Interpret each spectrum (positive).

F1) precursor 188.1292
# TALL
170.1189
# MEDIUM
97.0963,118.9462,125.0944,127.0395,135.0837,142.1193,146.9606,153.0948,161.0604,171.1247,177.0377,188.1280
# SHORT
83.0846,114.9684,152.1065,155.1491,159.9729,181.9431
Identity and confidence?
Composition C9H18NO3+; not identified further. A better scan would help confirm this. Retention 3.9 min.

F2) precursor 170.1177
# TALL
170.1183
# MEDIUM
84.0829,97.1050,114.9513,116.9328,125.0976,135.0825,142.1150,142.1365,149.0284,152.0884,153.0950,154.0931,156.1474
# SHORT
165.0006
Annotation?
Ion formula probably C9H16NO2+. Retention 3.9 min.

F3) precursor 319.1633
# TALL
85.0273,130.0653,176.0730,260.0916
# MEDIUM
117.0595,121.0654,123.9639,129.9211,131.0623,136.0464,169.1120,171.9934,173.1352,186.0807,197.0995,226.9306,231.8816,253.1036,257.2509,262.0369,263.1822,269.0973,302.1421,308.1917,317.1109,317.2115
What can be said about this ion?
Low-mass fragments fit 130.0653 C9H8N+, 121.0654 C8H9O+. Often a marker: 130.0653 (indole methylene); isomers are possible. No formula scored well. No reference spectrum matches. Retention 3.9 min.

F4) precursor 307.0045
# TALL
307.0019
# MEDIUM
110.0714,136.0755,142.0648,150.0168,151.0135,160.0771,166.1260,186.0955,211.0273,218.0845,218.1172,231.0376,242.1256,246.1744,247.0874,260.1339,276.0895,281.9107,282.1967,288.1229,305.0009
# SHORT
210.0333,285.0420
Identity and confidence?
Composition C10H9ClN4NaO2S+; not identified further. Another ion of the same compound would help confirm this. Retention 4.0 min.

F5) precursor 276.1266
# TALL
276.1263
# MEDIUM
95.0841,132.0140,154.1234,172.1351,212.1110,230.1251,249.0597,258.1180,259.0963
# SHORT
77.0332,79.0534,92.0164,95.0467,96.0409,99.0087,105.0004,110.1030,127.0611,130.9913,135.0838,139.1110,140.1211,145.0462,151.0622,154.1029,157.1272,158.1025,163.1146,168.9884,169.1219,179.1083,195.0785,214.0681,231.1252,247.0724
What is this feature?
Likely formula C12H21NO4S ([M+H]+, ion C12H22NO4S+). Retention 4.1 min.

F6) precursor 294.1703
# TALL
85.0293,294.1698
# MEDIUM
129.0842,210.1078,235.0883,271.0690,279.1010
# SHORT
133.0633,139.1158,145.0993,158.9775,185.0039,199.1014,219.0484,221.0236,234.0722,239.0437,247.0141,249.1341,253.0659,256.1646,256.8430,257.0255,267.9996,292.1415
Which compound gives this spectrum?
Ion formula probably C16H24NO4+. Retention 4.1 min.

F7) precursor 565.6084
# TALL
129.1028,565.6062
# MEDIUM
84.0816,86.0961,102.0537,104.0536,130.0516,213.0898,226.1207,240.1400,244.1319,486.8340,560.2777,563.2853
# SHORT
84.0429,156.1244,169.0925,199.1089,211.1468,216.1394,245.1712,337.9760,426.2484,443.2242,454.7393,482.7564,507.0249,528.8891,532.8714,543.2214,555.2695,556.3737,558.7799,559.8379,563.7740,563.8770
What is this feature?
Low-mass fragments fit 129.1028 C6H13N2O+, 102.0537 C4H8NO2+, 86.0961 C5H12N+, 84.0816 C5H10N+. Often a marker: 86.0961 (leucine or isoleucine immonium), 84.0816 (lysine or pipecolate immonium); isomers are possible. No formula scored well. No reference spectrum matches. Retention 4.1 min.

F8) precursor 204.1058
# TALL
204.1048 [C9H18NO2S+ (precursor)]
# MEDIUM
100.1131,158.1005 [C8H16NS+ (loss of CH2O2)],187.0785 [C9H15O2S+ (loss of NH3)]
# SHORT
81.0710,82.0720,86.9912,105.0007 [C3H5O2S+ (loss of C6H13N)],109.1001 [C8H13+ (loss of CH5NO2S)],110.0921,115.0542,117.0614,124.1110 [C8H14N+ (loss of CH4O2S)],141.0713,144.9904,146.9740,157.0119,158.2045,160.1160,178.0199,179.9749,181.0381,186.9132,186.9482,186.9942,188.0849,189.0085,201.0149
What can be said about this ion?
Ion formula probably C9H18NO2S+. A better scan would help confirm this. Retention 4.1 min.

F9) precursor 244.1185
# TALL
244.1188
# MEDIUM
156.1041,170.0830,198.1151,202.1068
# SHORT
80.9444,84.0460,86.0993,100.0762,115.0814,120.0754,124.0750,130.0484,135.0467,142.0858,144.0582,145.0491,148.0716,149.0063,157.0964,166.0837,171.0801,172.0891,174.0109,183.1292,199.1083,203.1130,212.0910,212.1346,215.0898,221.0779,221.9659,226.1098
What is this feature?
Likely formula C11H17NO5 ([M+H]+, ion C11H18NO5+). Retention 4.2 min.

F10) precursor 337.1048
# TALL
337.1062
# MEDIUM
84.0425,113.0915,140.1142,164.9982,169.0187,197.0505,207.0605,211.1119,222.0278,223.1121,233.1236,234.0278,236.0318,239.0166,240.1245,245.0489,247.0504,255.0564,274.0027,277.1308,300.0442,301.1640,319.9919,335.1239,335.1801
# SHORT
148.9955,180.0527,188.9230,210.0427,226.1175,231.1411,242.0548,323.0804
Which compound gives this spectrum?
Ion formula probably C20H17O5+. A better scan would help confirm this. Retention 4.3 min.

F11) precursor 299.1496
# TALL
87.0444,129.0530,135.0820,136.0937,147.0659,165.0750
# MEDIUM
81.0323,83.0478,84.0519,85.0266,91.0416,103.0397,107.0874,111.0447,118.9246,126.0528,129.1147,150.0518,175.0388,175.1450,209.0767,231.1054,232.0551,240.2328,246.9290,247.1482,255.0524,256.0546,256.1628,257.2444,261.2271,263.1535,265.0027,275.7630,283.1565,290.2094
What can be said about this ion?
Composition C15H23O6+; not identified further. A better scan would help confirm this. Some main peaks are unassigned, so the spectrum may be mixed. Retention 4.3 min.

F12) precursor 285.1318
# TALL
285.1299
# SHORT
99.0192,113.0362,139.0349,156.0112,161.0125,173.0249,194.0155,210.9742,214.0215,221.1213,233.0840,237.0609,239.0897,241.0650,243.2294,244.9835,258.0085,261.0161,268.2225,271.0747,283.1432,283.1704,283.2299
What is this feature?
Ion formula probably C12H22NaO6+. Another ion of the same compound would help confirm this. Retention 4.4 min.

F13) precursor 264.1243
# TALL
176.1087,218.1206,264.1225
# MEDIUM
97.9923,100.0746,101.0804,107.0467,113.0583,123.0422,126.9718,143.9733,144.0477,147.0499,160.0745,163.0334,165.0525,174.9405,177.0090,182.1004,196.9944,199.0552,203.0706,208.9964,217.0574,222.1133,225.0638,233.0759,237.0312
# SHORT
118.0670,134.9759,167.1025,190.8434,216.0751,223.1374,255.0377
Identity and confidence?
Ion formula probably C14H18NO4+. A better scan would help confirm this. Retention 4.4 min.

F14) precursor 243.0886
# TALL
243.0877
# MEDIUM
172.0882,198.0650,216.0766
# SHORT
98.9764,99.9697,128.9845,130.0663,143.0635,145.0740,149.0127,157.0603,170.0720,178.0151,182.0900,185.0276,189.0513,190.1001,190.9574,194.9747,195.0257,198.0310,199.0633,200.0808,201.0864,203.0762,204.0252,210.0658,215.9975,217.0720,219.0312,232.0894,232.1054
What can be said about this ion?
Tentatively lumichrome, Cc1cc2nc3[nH]c(=O)[nH]c(=O)c3nc2cc1C (C12H10N4O2, [M+H]+). Retention 4.4 min.

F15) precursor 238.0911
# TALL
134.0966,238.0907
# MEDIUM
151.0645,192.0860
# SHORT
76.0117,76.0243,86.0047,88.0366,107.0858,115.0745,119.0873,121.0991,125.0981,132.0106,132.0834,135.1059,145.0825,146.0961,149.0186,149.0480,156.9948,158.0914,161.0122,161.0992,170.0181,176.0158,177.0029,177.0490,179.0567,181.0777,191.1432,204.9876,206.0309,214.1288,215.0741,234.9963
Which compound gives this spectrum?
Ion formula probably C12H16NO2S+. A better scan would help confirm this. Retention 4.5 min.

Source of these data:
Organism: Mus musculus
Mass spectrometer: maXis
Study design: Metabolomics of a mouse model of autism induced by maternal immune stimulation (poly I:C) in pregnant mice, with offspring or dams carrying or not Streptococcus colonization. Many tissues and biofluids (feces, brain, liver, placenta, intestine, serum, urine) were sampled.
Run details: material: fetal liver; treatment: poly I:C, Streptococcus
Data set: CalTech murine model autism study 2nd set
